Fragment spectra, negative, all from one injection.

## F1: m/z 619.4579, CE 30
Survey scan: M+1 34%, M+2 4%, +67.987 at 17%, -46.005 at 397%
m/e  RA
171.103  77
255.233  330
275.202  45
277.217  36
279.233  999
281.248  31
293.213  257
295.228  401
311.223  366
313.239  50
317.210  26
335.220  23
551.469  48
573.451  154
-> Losses from the precursor: CH2O2 to 573.451. Best ion formula, uncertain: C37H63O7-. Likely class: Fatty Acyls. Another ion of the same compound would help confirm this. Estimated probability 0.87. RT 604 s.

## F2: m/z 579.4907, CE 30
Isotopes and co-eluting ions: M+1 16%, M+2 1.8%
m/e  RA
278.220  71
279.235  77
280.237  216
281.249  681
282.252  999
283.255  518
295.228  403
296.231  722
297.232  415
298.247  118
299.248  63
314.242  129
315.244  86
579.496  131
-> Best ion formula, uncertain: C36H65O5-. The selected precursor is its M+2 isotope peak. RT 605 s.

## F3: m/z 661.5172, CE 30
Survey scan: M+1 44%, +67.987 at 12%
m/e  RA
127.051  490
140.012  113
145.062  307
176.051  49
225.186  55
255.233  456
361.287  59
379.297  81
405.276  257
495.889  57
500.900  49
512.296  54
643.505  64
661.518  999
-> Losses from the precursor: H2O to 643.505. Best ion formula, uncertain: C39H69N2O6-. Estimated probability 0.74. RT 605 s.

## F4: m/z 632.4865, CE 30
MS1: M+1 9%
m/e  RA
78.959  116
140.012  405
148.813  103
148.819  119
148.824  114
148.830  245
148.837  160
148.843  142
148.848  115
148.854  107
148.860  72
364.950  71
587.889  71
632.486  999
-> Best ion formula, uncertain: C34H68N2O6P-. The selected precursor is its M+1 isotope peak. RT 605 s.

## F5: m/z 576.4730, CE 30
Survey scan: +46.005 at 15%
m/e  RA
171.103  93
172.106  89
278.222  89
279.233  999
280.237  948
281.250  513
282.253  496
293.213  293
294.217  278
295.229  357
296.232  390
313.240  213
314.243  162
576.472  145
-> Ion C36H63O5-, likely [M-H]- of C36H64O5; structure open. The selected precursor is its M+1 isotope peak. Estimated probability 0.79. RT 606 s.

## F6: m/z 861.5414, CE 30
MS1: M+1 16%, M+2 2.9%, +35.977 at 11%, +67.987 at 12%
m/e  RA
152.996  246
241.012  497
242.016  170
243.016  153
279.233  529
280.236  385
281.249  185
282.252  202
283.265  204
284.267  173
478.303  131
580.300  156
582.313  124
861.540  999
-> Likely the lipid PI 36:3 (C45H81O13P, [M-H]-). The selected precursor is its M+2 isotope peak. Estimated probability 0.88. RT 606 s.

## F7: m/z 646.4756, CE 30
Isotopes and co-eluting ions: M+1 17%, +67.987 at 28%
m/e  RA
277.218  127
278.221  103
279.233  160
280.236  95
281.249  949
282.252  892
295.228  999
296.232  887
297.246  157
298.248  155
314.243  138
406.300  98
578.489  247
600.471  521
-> Losses from the precursor: CH2O2 to 600.471. RT 607 s.

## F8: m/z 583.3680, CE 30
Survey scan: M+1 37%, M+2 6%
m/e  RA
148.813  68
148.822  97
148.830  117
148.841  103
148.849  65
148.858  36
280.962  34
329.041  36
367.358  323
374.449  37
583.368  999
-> Best ion formula, uncertain: C32H55O7S-. A better scan would help confirm this. RT 607 s.

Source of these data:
Organism: Helicoverpa armigera
Mass spectrometer: Thermo Fusion Tribrid Orbitrap
Preparation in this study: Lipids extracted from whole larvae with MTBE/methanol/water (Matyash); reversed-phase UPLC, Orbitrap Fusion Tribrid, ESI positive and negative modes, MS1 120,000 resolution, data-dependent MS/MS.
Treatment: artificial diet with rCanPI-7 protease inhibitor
Material: whole larvae
Medium: artificial diet
Time: mid response (12-24 h)
Method: negative mode
Title: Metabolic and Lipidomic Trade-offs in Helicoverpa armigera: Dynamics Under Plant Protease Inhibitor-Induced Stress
